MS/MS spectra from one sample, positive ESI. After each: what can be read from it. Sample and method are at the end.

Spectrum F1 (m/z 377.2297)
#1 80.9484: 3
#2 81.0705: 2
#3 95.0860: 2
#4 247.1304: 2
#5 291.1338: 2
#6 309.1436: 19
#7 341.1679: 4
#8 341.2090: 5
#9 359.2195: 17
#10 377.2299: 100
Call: Best ion formula, uncertain: C20H34NaO5+. Retention 9.0 min.

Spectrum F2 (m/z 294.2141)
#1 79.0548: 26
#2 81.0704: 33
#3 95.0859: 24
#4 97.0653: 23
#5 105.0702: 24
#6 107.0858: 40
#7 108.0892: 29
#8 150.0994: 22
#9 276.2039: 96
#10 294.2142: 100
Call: The ion is C18H29O3+. The selected precursor is its M+1 isotope peak. Retention 8.7 min.

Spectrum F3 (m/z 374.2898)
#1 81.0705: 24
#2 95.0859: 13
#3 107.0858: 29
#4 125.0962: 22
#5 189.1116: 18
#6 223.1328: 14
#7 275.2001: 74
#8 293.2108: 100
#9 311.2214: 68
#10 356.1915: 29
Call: Best ion formula, uncertain: C20H40NO5+. (p = 0.76). Retention 7.6 min.
Fragment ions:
- m/z 81.0705 C6H9+
- m/z 95.0859 C7H11+
- m/z 107.0858 C8H11+
- m/z 125.0962 C8H13O+
- m/z 189.1116 C9H17O4+
- m/z 275.2001 C18H27O2+ (C2H13NO3 lost)
- m/z 293.2108 C18H29O3+ (C2H11NO2 lost)
- m/z 311.2214 C18H31O4+ (C2H9NO lost)
Ranked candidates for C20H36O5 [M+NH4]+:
- PGF1alpha (LMFA03010137), CCCCCC(O)C=CC1C(O)CC(O)C1CCCCCCC(=O)O (7%)
- 10-decanoyloxy-10-oxodecanoic acid, CCCCCCCCCC(=O)OC(=O)CCCCCCCCC(=O)O (3%)
- other (90%)

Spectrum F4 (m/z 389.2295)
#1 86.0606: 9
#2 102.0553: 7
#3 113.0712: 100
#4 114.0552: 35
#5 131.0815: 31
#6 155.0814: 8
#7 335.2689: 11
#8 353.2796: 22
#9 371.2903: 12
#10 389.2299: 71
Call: Best ion formula, uncertain: C21H34NaO5+. Another ion of the same compound would help confirm this. Much of the strong signal is not assigned to this ion. Retention 8.7 min.

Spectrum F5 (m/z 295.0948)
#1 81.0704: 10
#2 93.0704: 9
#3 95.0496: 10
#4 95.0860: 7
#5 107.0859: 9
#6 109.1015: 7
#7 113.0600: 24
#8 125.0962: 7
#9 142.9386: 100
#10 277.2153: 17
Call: By mass alone: 125.0962 C8H13O+, 113.0600 C6H9O2+, 109.1015 C8H13+, 107.0859 C8H11+, 95.0860 C7H11+, 95.0496 C6H7O+, 93.0704 C7H9+, 81.0704 C6H9+. No formula scored well. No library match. Retention 8.1 min.

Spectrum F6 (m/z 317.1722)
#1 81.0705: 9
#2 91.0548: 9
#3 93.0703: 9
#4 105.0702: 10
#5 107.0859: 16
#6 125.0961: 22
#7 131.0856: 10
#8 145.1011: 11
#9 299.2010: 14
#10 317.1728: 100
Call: By mass alone: 145.1011 C11H13+, 131.0856 C10H11+, 125.0961 C8H13O+, 107.0859 C8H11+, 105.0702 C8H9+, 93.0703 C7H9+, 91.0548 C7H7+, 81.0705 C6H9+. No formula scored well. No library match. Retention 7.8 min.

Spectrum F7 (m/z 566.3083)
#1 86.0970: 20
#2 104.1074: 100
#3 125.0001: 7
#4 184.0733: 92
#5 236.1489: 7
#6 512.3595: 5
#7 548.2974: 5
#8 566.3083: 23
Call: Best ion formula, uncertain: C26H49NO10P+. (p = 0.63). Retention 7.6 min.
Fragment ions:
- m/z 86.0970 C5H12N+
- m/z 104.1074 C5H14NO+
- m/z 125.0001 C2H6O4P+
- m/z 184.0733 C5H15NO4P+
- m/z 236.1489 C10H22NO5+
- m/z 548.2974 C26H47NO9P+ (H2O lost)
- m/z 566.3083 C26H49NO10P+ (precursor)

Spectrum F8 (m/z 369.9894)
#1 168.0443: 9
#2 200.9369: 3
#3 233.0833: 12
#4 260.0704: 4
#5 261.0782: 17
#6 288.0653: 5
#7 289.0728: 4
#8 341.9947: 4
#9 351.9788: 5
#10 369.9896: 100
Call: Best ion formula, uncertain: C18H11BrNO3+. The selected precursor is its M+2 isotope peak. (p = 0.50). Retention 8.5 min.

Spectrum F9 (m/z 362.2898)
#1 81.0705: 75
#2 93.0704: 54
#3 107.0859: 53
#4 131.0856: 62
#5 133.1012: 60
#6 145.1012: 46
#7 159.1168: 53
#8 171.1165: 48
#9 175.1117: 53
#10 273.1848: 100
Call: By mass alone: 159.1168 C12H15+, 145.1012 C11H13+, 133.1012 C10H13+, 131.0856 C10H11+, 107.0859 C8H11+, 93.0704 C7H9+, 81.0705 C6H9+. No formula scored well. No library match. Retention 8.4 min.

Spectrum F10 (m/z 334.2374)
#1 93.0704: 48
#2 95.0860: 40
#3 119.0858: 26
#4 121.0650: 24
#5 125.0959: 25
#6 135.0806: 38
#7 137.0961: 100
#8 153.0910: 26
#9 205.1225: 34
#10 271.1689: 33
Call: Ion C20H32NO3+, likely [M+NH4]+ of C20H28O3; structure open. (p = 0.83). Retention 7.8 min.
Fragment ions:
- m/z 93.0704 C7H9+
- m/z 95.0860 C7H11+
- m/z 119.0858 C9H11+
- m/z 121.0650 C8H9O+
- m/z 125.0959 C8H13O+
- m/z 135.0806 C9H11O+
- m/z 137.0961 C9H13O+
- m/z 153.0910 C9H13O2+
- m/z 205.1225 C13H17O2+
- m/z 271.1689 C18H23O2+ (C2H9NO lost)

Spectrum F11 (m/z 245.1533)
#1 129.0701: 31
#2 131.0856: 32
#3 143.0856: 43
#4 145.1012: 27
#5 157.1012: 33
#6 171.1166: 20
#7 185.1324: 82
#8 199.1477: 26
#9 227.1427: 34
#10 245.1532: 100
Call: Neutral losses: H2O to 227.1427, CH2O2 to 199.1477, C2H4O2 to 185.1324. By mass alone: 171.1166 C13H15+, 157.1012 C12H13+, 145.1012 C11H13+, 143.0856 C11H11+, 131.0856 C10H11+, 129.0701 C10H9+. No formula scored well. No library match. Retention 7.5 min.

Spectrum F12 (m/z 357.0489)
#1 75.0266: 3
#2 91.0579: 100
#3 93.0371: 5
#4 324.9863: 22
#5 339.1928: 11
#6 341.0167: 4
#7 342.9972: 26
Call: Ranked ion formulas (unconfirmed): C15H18ClN2O2S2+ (47% of fragment height). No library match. Retention 8.2 min.

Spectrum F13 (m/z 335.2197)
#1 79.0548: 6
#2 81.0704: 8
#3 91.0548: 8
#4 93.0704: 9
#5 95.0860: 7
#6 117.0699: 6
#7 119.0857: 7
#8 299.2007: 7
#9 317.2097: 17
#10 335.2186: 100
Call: Neutral losses: H2O to 317.2097. By mass alone: 119.0857 C9H11+, 117.0699 C9H9+, 95.0860 C7H11+, 93.0704 C7H9+, 91.0548 C7H7+, 81.0704 C6H9+, 79.0548 C6H7+. Ranked ion formulas (unconfirmed): C18H32NaO4+ (95% of fragment height). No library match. Retention 8.5 min.

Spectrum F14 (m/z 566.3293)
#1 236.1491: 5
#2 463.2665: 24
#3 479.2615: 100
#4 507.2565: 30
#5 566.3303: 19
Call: Neutral losses: C3H9N to 507.2565. Ranked ion formulas (unconfirmed): C28H49NNaO9+ (94% of fragment height). Top candidate: [M+Na]+ of C28H49NO9. If C28H49NNaO9+: fragments: 507.2565 C25H40NaO9+, 479.2615 C24H40NaO8+, 463.2665 C24H40NaO7+, 236.1491 C10H22NO5+. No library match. Retention 8.1 min.

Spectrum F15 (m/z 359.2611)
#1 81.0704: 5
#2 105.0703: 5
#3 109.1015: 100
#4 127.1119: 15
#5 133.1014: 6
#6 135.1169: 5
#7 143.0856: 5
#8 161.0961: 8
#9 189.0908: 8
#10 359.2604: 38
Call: Ranked ion formulas (unconfirmed): C20H39O3S+ (93% of fragment height). If C20H39O3S+: fragment formulas: 161.0961 C11H13O+, 143.0856 C11H11+, 135.1169 C10H15+, 133.1014 C10H13+, 127.1119 C8H15O+, 109.1015 C8H13+, 105.0703 C8H9+, 81.0704 C6H9+. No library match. Retention 8.5 min.

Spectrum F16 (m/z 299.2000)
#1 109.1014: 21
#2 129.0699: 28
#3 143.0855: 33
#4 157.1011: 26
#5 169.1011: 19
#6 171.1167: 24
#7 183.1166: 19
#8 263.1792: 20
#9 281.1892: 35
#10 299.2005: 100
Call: The ion is C20H27O2+. (p = 1.00). Retention 7.3 min.
Fragment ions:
- m/z 109.1014 C8H13+
- m/z 129.0699 C10H9+
- m/z 143.0855 C11H11+
- m/z 157.1011 C12H13+
- m/z 169.1011 C13H13+
- m/z 171.1167 C13H15+
- m/z 183.1166 C14H15+
- m/z 263.1792 C20H23+ (2 H2O lost)
- m/z 299.2005 C20H27O2+ (precursor)

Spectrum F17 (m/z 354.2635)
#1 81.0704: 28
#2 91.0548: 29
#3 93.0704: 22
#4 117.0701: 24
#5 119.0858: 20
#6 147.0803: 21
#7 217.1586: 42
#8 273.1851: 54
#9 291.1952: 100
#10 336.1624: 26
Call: Ion C20H36NO4+, likely [M+NH4]+ of C20H32O4; structure open. (p = 0.75). Retention 8.3 min.
Fragment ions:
- m/z 81.0704 C6H9+
- m/z 91.0548 C7H7+
- m/z 93.0704 C7H9+
- m/z 117.0701 C9H9+
- m/z 119.0858 C9H11+
- m/z 147.0803 C10H11O+
- m/z 273.1851 C18H25O2+ (C2H11NO2 lost)
- m/z 291.1952 C18H27O3+ (C2H9NO lost)

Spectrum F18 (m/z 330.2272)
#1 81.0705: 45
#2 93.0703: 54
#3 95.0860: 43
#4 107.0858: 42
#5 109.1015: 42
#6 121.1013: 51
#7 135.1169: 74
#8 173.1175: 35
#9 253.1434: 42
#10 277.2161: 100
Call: Best ion formula, uncertain: C17H32NO5+. (p = 0.83). Retention 8.2 min.
Fragment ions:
- m/z 81.0705 C6H9+
- m/z 93.0703 C7H9+
- m/z 95.0860 C7H11+
- m/z 107.0858 C8H11+
- m/z 109.1015 C8H13+
- m/z 135.1169 C10H15+
- m/z 173.1175 C9H17O3+
- m/z 253.1434 C14H21O4+ (C3H11NO lost)

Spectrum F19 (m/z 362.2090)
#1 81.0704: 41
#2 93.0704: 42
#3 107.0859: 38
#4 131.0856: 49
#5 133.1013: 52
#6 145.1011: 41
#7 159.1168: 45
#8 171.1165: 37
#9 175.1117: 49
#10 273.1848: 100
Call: By mass alone: 159.1168 C12H15+, 145.1011 C11H13+, 133.1013 C10H13+, 131.0856 C10H11+, 107.0859 C8H11+, 93.0704 C7H9+, 81.0704 C6H9+. Ranked ion formulas (unconfirmed): C17H33NO5P+ (95% of fragment height). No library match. Retention 8.5 min.

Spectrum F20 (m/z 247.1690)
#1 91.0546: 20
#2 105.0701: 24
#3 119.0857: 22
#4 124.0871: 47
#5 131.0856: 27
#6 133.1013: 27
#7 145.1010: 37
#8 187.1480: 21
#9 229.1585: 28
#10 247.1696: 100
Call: The ion is C16H23O2+. (p = 1.00). Retention 7.5 min.
Fragment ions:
- m/z 91.0546 C7H7+
- m/z 105.0701 C8H9+
- m/z 119.0857 C9H11+
- m/z 131.0856 C10H11+
- m/z 133.1013 C10H13+
- m/z 145.1010 C11H13+
- m/z 187.1480 C14H19+ (C2H4O2 lost)
- m/z 229.1585 C16H21O+ (H2O lost)
- m/z 247.1696 C16H23O2+ (precursor)

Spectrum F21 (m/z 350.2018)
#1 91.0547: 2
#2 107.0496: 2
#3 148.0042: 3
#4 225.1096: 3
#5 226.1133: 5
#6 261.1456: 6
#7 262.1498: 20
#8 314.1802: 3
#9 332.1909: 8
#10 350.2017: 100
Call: Best ion formula, uncertain: C18H30NaO5+. The selected precursor is its M+1 isotope peak. Retention 7.7 min.

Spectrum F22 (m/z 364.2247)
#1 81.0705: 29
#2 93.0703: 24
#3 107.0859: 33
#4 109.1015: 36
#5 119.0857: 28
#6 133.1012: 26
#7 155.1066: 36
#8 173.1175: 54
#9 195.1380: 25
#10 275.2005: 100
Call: Best ion formula, uncertain: C18H35ClNO4+. (p = 0.74). Retention 8.8 min.
Fragment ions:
- m/z 81.0705 C6H9+
- m/z 93.0703 C7H9+
- m/z 107.0859 C8H11+
- m/z 109.1015 C8H13+
- m/z 119.0857 C9H11+
- m/z 133.1012 C10H13+
- m/z 155.1066 C9H15O2+
- m/z 173.1175 C9H17O3+
- m/z 195.1380 C12H19O2+

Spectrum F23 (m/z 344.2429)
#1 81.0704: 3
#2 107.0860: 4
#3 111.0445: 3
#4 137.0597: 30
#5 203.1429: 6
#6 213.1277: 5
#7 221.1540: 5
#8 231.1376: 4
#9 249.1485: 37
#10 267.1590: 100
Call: Ion C18H34NO5+, likely [M+NH4]+ of C18H30O5; structure open. (p = 0.85). Retention 8.8 min.
Fragment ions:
- m/z 107.0860 C8H11+
- m/z 137.0597 C8H9O2+
- m/z 213.1277 C15H17O+
- m/z 231.1376 C15H19O2+
- m/z 249.1485 C15H21O3+ (C3H13NO2 lost)
- m/z 267.1590 C15H23O4+ (C3H11NO lost)

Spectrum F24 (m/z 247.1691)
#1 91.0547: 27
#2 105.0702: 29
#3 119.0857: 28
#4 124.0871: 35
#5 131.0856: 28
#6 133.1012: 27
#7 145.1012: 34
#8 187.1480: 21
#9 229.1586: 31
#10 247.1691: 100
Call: The ion is C16H23O2+. (p = 1.00). Retention 8.4 min.
Fragment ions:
- m/z 91.0547 C7H7+
- m/z 105.0702 C8H9+
- m/z 119.0857 C9H11+
- m/z 131.0856 C10H11+
- m/z 133.1012 C10H13+
- m/z 145.1012 C11H13+
- m/z 187.1480 C14H19+ (C2H4O2 lost)
- m/z 229.1586 C16H21O+ (H2O lost)
- m/z 247.1691 C16H23O2+ (precursor)

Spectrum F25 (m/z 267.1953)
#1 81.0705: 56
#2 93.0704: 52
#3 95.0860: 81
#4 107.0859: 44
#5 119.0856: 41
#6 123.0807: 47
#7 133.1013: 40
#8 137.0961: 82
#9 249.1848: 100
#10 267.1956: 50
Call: Neutral losses: H2O to 249.1848. By mass alone: 137.0961 C9H13O+, 133.1013 C10H13+, 123.0807 C8H11O+, 119.0856 C9H11+, 107.0859 C8H11+, 95.0860 C7H11+, 93.0704 C7H9+. No formula scored well. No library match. Retention 7.8 min.

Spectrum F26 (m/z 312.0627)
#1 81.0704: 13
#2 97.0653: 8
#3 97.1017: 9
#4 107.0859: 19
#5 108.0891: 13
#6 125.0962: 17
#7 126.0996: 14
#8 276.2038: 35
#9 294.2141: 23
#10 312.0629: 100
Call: By mass alone: 125.0962 C8H13O+, 107.0859 C8H11+, 97.1017 C7H13+, 97.0653 C6H9O+, 81.0704 C6H9+. No formula scored well. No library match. Retention 7.6 min.

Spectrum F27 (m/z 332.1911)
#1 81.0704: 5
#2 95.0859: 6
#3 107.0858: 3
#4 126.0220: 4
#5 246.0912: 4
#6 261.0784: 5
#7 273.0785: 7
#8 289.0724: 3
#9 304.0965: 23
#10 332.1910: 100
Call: By mass alone: 107.0858 C8H11+, 95.0859 C7H11+, 81.0704 C6H9+. No formula scored well. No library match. Retention 8.7 min.

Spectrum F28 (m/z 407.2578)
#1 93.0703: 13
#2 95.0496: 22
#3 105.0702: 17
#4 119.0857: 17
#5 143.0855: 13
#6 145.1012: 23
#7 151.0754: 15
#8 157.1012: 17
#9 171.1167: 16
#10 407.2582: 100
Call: Best ion formula, uncertain: C27H35O3+. (p = 0.84). Retention 8.1 min.
Fragment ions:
- m/z 93.0703 C7H9+
- m/z 95.0496 C6H7O+
- m/z 105.0702 C8H9+
- m/z 119.0857 C9H11+
- m/z 143.0855 C11H11+
- m/z 145.1012 C11H13+
- m/z 151.0754 C9H11O2+
- m/z 157.1012 C12H13+
- m/z 171.1167 C13H15+
- m/z 407.2582 C27H35O3+ (precursor)

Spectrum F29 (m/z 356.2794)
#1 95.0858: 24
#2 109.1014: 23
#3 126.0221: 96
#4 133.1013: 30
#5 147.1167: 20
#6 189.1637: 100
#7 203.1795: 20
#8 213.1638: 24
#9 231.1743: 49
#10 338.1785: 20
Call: Best ion formula, uncertain: C20H38NO4+. (p = 0.62). Retention 8.6 min.
Fragment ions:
- m/z 95.0858 C7H11+
- m/z 109.1014 C8H13+
- m/z 133.1013 C10H13+
- m/z 147.1167 C11H15+
- m/z 189.1637 C14H21+

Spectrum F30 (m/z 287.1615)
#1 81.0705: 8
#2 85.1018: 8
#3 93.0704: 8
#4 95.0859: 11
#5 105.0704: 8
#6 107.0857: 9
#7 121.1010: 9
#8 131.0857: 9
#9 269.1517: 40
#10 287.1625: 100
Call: Best ion formula, uncertain: C16H24NaO3+. (p = 0.69). Retention 9.1 min.
Fragment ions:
- m/z 81.0705 C6H9+
- m/z 85.1018 C6H13+
- m/z 93.0704 C7H9+
- m/z 95.0859 C7H11+
- m/z 105.0704 C8H9+
- m/z 107.0857 C8H11+
- m/z 131.0857 C10H11+
- m/z 269.1517 C16H22NaO2+ (H2O lost)
- m/z 287.1625 C16H24NaO3+ (precursor)

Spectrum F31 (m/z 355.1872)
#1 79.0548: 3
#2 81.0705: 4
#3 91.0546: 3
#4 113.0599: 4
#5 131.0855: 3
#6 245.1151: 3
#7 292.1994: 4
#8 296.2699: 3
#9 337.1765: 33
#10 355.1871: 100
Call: Ion C20H28NaO4+, likely [M+Na]+ of C20H28O4; structure open. Retention 8.7 min.

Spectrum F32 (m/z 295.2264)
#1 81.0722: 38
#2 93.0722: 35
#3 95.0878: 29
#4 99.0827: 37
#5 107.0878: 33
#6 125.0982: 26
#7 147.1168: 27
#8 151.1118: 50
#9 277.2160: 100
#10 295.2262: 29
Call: The ion is C18H31O3+. Another ion of the same compound would help confirm this. Much of the strong signal is not assigned to this ion. Retention 7.3 min.

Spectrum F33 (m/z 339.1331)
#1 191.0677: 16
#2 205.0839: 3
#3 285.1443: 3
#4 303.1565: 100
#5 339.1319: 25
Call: Ion C16H25ClNaO4+, likely [M+Na]+ of C16H25ClO4; structure open. (p = 0.78). Retention 8.2 min.
Fragment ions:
- m/z 191.0677 C9H12NaO3+
- m/z 303.1565 C16H24NaO4+ (HCl lost)
- m/z 339.1319 C16H25ClNaO4+ (precursor)

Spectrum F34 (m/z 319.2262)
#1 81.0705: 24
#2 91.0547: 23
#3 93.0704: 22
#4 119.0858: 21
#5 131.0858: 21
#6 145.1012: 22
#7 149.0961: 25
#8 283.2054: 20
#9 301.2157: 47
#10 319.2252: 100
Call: Neutral losses: H2O to 301.2157, 2 H2O to 283.2054. By mass alone: 149.0961 C10H13O+, 145.1012 C11H13+, 131.0858 C10H11+, 119.0858 C9H11+, 93.0704 C7H9+, 91.0547 C7H7+. No formula scored well. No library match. Retention 8.7 min.

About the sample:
Source given for the study: environmental samples
Mass spectrometer: Q Exactive
Preparation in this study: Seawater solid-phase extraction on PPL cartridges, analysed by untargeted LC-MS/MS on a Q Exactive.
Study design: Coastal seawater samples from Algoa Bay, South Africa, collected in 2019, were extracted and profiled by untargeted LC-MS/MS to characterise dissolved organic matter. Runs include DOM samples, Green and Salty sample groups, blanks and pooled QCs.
Material: coastal sea water DOM
Extract: PPL solid-phase extraction
Project: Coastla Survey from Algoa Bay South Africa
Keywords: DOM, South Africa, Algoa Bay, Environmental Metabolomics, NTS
